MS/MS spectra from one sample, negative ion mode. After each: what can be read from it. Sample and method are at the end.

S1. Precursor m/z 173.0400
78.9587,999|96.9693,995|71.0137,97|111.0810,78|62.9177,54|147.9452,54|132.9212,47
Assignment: Reads as inorganic or metal-containing ion. A better scan would help confirm this. It comes off at 0.9 min. CE 35.

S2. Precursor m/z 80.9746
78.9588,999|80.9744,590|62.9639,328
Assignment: Ion formula H2O3P-; adduct and structure open. May be an in-source fragment. It comes off at 0.8 min. CE 35.

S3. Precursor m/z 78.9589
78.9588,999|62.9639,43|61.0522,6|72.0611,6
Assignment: Ion formula O3P-; adduct and structure open. May be an in-source fragment. It comes off at 0.9 min. CE 35.

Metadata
Source: Homo sapiens
Acquired on: Thermo Fusion Tribrid Orbitrap
Run details: treatment: before FMT-AID; clinical group: ulcerative colitis; material: colon biopsy; sample source: Biopsy; chromatography: Reversed phase; ACQUITY UPLC CSH C18 (100 x 1 mm, 1.7 um); factor: Pre-FMT
Title: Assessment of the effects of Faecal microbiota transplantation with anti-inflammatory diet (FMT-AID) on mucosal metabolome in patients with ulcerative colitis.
